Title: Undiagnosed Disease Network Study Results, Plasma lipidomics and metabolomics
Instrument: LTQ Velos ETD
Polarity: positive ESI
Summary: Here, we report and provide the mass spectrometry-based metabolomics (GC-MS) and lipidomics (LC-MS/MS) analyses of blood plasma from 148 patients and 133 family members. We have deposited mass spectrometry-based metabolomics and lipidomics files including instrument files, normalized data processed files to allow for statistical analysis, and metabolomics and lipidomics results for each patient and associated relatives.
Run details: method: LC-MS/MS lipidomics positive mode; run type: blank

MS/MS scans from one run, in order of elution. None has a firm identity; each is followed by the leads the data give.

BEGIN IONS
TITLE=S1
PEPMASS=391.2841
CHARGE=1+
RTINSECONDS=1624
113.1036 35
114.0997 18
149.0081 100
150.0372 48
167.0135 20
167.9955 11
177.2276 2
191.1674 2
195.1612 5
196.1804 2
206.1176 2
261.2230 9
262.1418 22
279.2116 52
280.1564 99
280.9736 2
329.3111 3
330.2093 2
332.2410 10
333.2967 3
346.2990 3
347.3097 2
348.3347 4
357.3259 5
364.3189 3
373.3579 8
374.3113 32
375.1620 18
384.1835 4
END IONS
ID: Best ion formula, uncertain: C24H39O4+. Much of the strong signal is not assigned to this ion.

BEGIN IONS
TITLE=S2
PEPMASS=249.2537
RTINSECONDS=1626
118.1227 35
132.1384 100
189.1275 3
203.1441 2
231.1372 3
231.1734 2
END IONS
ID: By mass alone: 132.1384 C7H18NO+, 118.1227 C6H16NO+. No confident formula. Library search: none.

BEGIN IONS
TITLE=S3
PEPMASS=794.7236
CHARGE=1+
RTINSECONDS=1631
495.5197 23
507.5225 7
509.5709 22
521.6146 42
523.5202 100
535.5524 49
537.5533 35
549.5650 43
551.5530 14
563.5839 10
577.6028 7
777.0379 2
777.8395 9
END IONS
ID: Best ion formula, uncertain: C49H96NO6+. This scan alone may not settle the call.

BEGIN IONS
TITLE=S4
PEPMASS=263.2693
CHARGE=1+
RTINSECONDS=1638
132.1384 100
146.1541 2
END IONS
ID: Best ion formula, uncertain: C14H35N2O2+.
Assigned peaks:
- 132.1384 C7H18NO+

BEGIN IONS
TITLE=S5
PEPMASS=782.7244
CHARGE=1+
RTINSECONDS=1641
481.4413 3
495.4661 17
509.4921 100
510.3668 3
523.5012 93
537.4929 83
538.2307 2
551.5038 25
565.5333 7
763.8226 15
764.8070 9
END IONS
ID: The ion is C48H96NO6+. This scan alone may not settle the call.

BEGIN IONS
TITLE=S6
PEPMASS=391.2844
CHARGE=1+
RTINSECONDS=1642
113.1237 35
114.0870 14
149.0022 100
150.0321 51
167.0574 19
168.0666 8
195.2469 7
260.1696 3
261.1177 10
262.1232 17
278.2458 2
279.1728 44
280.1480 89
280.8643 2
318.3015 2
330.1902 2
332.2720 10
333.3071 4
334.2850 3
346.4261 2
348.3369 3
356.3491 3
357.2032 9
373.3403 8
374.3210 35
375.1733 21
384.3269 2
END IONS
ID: The ion is C24H39O4+. This scan alone may not settle the call. Much of the strong signal is not assigned to this ion.

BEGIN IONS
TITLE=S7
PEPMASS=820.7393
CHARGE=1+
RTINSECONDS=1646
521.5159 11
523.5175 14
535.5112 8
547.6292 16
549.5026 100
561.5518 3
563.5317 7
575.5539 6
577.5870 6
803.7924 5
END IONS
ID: The ion is C51H98NO6+. This scan alone may not settle the call. Much of the strong signal is not assigned to this ion.

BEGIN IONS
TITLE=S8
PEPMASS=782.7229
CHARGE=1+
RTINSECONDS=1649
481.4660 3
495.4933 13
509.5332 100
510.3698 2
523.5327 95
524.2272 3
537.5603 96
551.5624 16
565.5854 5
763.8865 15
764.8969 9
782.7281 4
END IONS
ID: Best ion formula, uncertain: C48H96NO6+.
Assigned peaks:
- 537.5603 C36H73O2+
- 782.7281 C48H96NO6+ precursor

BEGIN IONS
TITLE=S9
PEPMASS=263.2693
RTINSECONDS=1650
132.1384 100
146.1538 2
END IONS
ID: Best ion formula, uncertain: C14H35N2O2+.
Assigned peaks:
- 132.1384 C7H18NO+

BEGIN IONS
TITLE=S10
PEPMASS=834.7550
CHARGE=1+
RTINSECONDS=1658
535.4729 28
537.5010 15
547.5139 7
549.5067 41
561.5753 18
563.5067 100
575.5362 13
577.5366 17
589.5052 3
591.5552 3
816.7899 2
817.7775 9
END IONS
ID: The ion is C52H100NO6+.

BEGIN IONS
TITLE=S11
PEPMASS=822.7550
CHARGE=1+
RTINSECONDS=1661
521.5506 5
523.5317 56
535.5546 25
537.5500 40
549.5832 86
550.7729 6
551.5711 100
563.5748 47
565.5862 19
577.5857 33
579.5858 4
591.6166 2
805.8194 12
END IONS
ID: Best ion formula, uncertain: C51H100NO6+. This scan alone may not settle the call.
Assigned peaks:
- 563.5748 C38H75O2+

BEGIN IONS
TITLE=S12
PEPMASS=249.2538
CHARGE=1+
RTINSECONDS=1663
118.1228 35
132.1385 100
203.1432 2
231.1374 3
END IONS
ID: By mass alone: 132.1385 C7H18NO+, 118.1228 C6H16NO+. No confident formula. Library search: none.

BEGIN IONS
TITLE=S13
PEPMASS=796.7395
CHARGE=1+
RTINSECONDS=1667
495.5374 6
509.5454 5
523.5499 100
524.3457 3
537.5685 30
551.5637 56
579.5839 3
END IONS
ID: Best ion formula, uncertain: C49H98NO6+. This scan alone may not settle the call.

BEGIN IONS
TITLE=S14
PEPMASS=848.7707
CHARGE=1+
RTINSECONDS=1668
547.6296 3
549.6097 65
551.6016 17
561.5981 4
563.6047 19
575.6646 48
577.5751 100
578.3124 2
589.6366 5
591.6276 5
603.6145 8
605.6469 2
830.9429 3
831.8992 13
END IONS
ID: Best ion formula, uncertain: C53H102NO6+.

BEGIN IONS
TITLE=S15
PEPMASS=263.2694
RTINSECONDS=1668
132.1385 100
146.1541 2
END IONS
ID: Best ion formula, uncertain: C14H35N2O2+.
Assigned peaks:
- 132.1385 C7H18NO+
